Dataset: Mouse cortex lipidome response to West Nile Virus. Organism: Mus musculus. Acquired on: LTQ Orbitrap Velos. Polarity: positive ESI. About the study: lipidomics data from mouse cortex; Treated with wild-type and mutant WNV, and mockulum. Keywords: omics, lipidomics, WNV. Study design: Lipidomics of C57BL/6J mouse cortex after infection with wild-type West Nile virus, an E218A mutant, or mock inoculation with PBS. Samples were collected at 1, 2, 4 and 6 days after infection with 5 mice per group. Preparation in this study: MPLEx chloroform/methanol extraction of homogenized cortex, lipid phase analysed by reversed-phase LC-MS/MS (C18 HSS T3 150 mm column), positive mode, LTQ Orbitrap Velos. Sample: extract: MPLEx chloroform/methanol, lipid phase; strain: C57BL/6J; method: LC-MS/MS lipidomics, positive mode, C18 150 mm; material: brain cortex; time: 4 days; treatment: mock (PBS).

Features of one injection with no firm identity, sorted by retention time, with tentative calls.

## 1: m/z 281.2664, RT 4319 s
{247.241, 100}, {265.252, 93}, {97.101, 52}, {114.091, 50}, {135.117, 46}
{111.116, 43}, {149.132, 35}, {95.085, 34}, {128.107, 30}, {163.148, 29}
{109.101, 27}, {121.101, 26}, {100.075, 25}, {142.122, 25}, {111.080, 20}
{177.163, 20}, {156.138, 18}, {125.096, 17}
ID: Unknown.

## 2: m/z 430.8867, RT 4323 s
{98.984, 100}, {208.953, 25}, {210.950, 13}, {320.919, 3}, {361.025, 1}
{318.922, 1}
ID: Likely inorganic or metal-containing ion. (p = 0.80)

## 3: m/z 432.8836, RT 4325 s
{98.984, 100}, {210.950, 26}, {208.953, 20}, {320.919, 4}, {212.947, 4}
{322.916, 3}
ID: Likely inorganic or metal-containing ion. (p = 0.80)

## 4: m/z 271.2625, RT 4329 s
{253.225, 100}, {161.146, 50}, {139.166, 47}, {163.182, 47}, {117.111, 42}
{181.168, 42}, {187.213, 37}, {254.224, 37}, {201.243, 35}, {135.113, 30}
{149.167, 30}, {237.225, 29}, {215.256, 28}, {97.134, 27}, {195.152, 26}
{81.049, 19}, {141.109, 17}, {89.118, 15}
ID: Tentative composition C17H35O2+. Much of the strong signal is not assigned to this ion.

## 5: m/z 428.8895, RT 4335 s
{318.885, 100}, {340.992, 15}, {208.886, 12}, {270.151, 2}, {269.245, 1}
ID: Composition C9H16Cl6O4P+; not identified further. A better scan would help confirm this.

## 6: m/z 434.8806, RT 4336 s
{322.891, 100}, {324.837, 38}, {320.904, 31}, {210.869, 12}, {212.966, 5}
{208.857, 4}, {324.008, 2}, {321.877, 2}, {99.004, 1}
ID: Likely inorganic or metal-containing ion. (p = 0.65)
